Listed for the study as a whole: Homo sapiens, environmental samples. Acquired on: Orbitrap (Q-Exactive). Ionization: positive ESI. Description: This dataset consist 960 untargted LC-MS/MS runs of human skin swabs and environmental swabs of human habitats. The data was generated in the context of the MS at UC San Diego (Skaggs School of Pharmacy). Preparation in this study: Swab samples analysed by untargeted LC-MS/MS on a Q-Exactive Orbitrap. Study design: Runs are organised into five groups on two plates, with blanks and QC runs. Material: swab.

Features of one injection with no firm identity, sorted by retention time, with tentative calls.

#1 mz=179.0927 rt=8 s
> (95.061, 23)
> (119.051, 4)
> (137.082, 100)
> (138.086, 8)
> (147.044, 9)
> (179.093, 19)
Ion formula probably C8H11N4O+.
Peak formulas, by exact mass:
95.061: C5H7N2+ (C3H4N2O lost)
137.082: C6H9N4+ (C2H2O lost)
179.093: C8H11N4O+ precursor

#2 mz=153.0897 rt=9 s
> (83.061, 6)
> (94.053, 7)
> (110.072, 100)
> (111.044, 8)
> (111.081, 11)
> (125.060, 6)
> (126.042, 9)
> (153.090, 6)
C9H13O2+; most likely C9H12O2 as [M+H]+. No structure assigned.

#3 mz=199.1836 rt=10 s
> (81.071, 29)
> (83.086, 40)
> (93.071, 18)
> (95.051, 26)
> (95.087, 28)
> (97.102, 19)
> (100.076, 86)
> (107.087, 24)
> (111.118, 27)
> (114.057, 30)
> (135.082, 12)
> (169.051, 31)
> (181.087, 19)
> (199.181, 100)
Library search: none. No formula scored well.

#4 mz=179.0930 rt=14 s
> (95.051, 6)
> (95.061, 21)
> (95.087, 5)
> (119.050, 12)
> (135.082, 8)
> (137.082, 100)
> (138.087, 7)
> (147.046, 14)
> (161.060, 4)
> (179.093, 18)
Ion formula probably C8H11N4O+. A better scan would help confirm this.
Peak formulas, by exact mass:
95.061: C5H7N2+ (C3H4N2O lost)
137.082: C6H9N4+ (C2H2O lost)
179.093: C8H11N4O+ precursor

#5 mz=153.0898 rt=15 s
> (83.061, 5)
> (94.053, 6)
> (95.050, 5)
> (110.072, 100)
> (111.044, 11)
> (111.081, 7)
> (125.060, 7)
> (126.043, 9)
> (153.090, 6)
C9H13O2+; most likely C9H12O2 as [M+H]+. No structure assigned.

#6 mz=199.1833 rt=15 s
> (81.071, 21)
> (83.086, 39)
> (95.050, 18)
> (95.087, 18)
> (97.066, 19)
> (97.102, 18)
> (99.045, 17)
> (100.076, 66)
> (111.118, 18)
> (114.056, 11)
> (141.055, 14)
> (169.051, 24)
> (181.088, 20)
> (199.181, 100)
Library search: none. No formula scored well. Small ions: 97.102 C7H13+.

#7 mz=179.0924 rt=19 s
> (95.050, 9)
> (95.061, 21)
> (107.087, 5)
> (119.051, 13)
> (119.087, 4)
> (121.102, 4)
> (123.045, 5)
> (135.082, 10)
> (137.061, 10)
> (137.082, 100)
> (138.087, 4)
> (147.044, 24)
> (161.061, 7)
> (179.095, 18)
Ion formula probably C8H11N4O+. A better scan would help confirm this.
Peak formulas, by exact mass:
95.061: C5H7N2+ (C3H4N2O lost)
137.082: C6H9N4+ (C2H2O lost)
179.095: C8H11N4O+ precursor

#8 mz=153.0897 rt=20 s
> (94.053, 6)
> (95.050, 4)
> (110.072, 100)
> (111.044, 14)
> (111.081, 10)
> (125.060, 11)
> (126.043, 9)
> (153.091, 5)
C9H13O2+; most likely C9H12O2 as [M+H]+. No structure assigned.

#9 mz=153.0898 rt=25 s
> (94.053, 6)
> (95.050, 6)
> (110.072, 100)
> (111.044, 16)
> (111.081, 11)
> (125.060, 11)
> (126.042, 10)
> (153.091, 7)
C9H13O2+; most likely C9H12O2 as [M+H]+. No structure assigned.

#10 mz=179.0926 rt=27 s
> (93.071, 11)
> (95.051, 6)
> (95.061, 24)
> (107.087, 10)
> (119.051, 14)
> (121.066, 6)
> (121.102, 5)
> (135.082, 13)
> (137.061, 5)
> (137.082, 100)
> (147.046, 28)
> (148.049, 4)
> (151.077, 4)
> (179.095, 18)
Ion formula probably C8H11N4O+. A better scan would help confirm this.
Peak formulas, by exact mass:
95.061: C5H7N2+ (C3H4N2O lost)
137.082: C6H9N4+ (C2H2O lost)
179.095: C8H11N4O+ precursor

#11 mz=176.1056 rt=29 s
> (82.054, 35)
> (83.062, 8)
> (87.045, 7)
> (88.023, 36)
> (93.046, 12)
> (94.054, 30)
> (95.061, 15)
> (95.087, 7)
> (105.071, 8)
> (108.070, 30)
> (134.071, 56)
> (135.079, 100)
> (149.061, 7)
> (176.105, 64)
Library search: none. No formula scored well. Small ions: 134.071 C7H8N3+.

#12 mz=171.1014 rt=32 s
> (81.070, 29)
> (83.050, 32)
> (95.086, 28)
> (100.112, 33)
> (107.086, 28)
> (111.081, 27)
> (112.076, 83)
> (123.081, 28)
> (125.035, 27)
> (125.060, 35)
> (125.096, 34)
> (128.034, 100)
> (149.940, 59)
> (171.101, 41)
C9H15O3+; most likely C9H14O3 as [M+H]+. No structure assigned. Much of the strong signal is not assigned to this ion.

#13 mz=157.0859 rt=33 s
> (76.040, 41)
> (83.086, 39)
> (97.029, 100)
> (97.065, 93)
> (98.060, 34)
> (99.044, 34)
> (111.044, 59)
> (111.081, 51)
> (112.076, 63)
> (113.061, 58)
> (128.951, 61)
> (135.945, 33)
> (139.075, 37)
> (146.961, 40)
C8H13O3+; most likely C8H12O3 as [M+H]+. No structure assigned.

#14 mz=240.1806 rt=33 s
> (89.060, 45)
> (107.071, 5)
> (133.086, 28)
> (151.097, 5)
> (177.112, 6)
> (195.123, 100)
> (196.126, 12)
[M+NH4]+ of C10H22O5, probably 3,6,9,12-Tetraoxatetradecan-1-ol, CCOCCOCCOCCOCCO. Likely class: Organooxygen compounds.
Peak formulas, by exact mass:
89.060: C4H9O2+ (C6H17NO3 lost)
107.071: C4H11O3+ (*OCCOCCO)
151.097: C6H15O4+ (*OCCOCCOCCO)
195.123: C8H19O5+ (C2H7N lost)
Possible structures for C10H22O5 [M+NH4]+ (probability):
73% 3,6,9,12-Tetraoxatetradecan-1-ol, CCOCCOCCOCCOCCO
27% not listed

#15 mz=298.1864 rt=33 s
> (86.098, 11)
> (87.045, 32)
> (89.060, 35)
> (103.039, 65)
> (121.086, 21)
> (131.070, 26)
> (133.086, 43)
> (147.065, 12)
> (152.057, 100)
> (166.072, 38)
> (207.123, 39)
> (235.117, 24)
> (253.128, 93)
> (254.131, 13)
C12H28NO7+; most likely C12H24O7 as [M+NH4]+. No structure assigned. A better scan would help confirm this.
Peak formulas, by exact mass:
87.045: C4H7O2+
89.060: C4H9O2+
103.039: C4H7O3+ (C8H21NO4 lost)
121.086: C5H13O3+ (C7H15NO4 lost)
131.070: C6H11O3+ (C6H17NO4 lost)
147.065: C6H11O4+ (C6H17NO3 lost)
207.123: C9H19O5+ (C3H9NO2 lost)
235.117: C10H19O6+ (C2H9NO lost)
253.128: C10H21O7+ (C2H7N lost)
Possible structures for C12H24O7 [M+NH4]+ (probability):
39% CCOC(=O)COCCOCCOCCOCCO
61% not listed
